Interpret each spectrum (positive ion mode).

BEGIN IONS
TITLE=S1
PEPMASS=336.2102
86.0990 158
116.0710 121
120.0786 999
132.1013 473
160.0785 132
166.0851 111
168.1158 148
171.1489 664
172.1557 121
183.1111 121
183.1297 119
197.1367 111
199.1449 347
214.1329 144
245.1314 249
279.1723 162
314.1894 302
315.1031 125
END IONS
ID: Low-mass fragments fit 116.0710 C5H10NO2+. RT = 215 s

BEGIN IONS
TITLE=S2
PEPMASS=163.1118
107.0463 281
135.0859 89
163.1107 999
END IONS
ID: Ion formula C11H15O+; adduct and structure open. This scan alone may not settle the call. RT = 250 s

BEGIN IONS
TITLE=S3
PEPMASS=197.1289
113.0691 8 C5H9N2O+ (C5H8O lost)
125.0740 37
142.1362 23
154.0685 45
169.1328 136 C9H17N2O+ (CO lost)
197.1290 999 C10H17N2O2+ (precursor)
END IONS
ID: Best ion formula, uncertain: C10H17N2O2+. Confidence 0.62. RT = 249 s

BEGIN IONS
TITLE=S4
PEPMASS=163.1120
107.0508 402 C7H7O+ (C4H8 lost)
134.8458 146
135.0690 163
136.0813 94
163.1133 999 C11H15O+ (precursor)
END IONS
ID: Likely formula C11H14O ([M+H]+, ion C11H15O+). This scan alone may not settle the call. Confidence 0.74. RT = 254 s.
Structure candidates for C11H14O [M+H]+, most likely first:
- 2-polyprenylphenol, CC(C)=CCc1ccccc1O (0.07)
- 4-(2,2-dimethylcyclopropyl)phenol, CC1(C)CC1c1ccc(O)cc1 (0.03)
- something else (0.90)

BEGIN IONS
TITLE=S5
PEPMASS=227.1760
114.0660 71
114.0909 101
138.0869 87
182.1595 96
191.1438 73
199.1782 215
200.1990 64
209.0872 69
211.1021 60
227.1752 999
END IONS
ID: Ion formula C12H23N2O2+; adduct and structure open. This scan alone may not settle the call. RT = 205 s

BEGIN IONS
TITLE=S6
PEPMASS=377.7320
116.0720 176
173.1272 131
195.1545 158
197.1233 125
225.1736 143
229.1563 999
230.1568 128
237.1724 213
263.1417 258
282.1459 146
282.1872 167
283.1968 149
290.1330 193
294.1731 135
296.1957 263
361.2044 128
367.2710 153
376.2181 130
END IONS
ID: Low-mass fragments fit 116.0720 C5H10NO2+. RT = 207 s

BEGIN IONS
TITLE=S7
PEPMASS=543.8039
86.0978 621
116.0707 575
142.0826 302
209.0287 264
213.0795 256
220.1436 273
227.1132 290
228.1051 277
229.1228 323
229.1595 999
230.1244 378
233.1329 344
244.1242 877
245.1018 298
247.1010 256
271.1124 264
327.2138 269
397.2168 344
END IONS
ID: Low-mass fragments fit 116.0707 C5H10NO2+, 86.0978 C5H12N+. RT = 254 s

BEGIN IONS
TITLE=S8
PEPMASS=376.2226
91.0545 142 C7H7+
106.0702 196
132.1027 155 C6H14NO2+
156.0853 140
167.0900 150
173.1292 131 C8H17N2O2+
174.1173 223
217.1339 246 C13H17N2O+
229.1461 164
231.1147 122
231.1502 404 C14H19N2O+
232.1589 115
259.1442 246 C15H19N2O2+
261.1582 147 C15H21N2O2+
263.1357 421 C14H19N2O3+
306.0058 104
347.0205 110
376.2229 999 C20H30N3O4+ (precursor)
END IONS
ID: Best ion formula, uncertain: C20H30N3O4+. Likely class: Carboxylic acids and derivatives. This scan alone may not settle the call. Confidence 0.86. RT = 219 s

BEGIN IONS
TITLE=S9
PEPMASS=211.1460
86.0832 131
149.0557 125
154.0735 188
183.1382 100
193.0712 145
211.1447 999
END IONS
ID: Best ion formula, uncertain: C11H19N2O2+. This scan alone may not settle the call. RT = 221 s

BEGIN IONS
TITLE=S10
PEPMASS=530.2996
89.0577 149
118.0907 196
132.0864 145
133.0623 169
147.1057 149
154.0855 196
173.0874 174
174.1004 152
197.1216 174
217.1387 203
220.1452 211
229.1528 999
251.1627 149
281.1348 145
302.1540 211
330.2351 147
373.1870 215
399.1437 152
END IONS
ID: Low-mass fragments fit 89.0577 C4H9O2+. RT = 252 s

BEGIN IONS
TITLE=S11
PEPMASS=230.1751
86.0987 353
99.0806 114 C6H11O+
123.0893 97
125.0725 63
132.0638 54 C5H10NO3+ (C7H14 lost)
132.0999 948 C6H14NO2+ (C6H10O lost)
133.1023 103
147.0934 60
172.0426 62
181.0940 98
182.1026 123
184.1738 274
212.1662 331 C12H22NO2+ (H2O lost)
213.1767 87
230.1760 999 C12H24NO3+ (precursor)
END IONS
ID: Likely formula C12H23NO3 ([M+H]+, ion C12H24NO3+). Likely class: Carboxylic acids and derivatives. This scan alone may not settle the call. Confidence 0.92. RT = 251 s

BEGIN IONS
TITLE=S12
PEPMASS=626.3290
116.0723 47 C5H10NO2+
183.1497 356 C10H19N2O+
188.0415 59
206.0561 104 C9H8N3O3+
211.1450 475 C11H19N2O2+
229.1564 91
273.1348 999
274.1348 108
301.1291 527
302.1271 74
326.2076 897
327.2105 135
398.1840 311 C20H24N5O4+
399.1877 96
483.2626 69 C26H35N4O5+
511.2653 538
512.2673 185
626.3314 299 C31H44N7O7+ (precursor)
END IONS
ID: Likely formula C31H43N7O7 ([M+H]+, ion C31H44N7O7+). Confidence 0.73. RT = 248 s

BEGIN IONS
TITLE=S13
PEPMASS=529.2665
120.0787 61
183.1111 49 C9H15N2O2+
213.1219 61 C10H17N2O3+
227.1177 665 C14H15N2O+
228.1219 107
229.1550 544 C11H21N2O3+
230.1497 49 C10H20N3O3+
245.1127 232 C10H17N2O5+
255.1121 999 C15H15N2O2+
256.1095 67
267.0923 50
283.1085 698
284.1168 115 C19H14N3+
380.1575 344 C21H22N3O4+
381.1658 126
465.2513 63 C26H33N4O4+ (CH2O2 + H2O lost)
493.2554 124
511.2713 60
END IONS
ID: Best ion formula, uncertain: C27H37N4O7+. Another ion of the same compound would help confirm this. Confidence 0.72. RT = 234 s

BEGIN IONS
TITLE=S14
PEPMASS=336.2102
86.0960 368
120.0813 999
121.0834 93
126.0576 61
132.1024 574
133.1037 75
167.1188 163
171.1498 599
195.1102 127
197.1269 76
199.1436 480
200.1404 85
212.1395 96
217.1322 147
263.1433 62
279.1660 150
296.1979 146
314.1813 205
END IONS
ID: Low-mass fragments fit 86.0960 C5H12N+. RT = 211 s

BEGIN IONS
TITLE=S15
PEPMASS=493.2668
194.1170 366 C11H16NO2+
215.1393 78 C10H19N2O3+
223.1437 474 C12H19N2O2+
224.1440 104
229.1556 207
230.1589 56
251.1439 61 C18H19O+
269.1516 158
279.1330 507 C14H19N2O4+
280.1370 95
281.1362 51
348.1888 115
376.1855 355 C19H26N3O5+
447.2575 172 C23H35N4O5+ (CH2O2 lost)
448.2548 75
475.2632 103
491.2425 58
493.2661 999 C24H37N4O7+ (precursor)
END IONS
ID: Likely formula C24H36N4O7 ([M+H]+, ion C24H37N4O7+). Confidence 0.83. RT = 239 s

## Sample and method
Sample origin: Staphylococcus warneri
Acquired on: maXis
Material: bacterial culture supernatant extract
Extract: methanol
Setting: healthy human skin isolate
Medium: Tryptic Soy Broth
Study: Staphylococcus healthy skin isolates
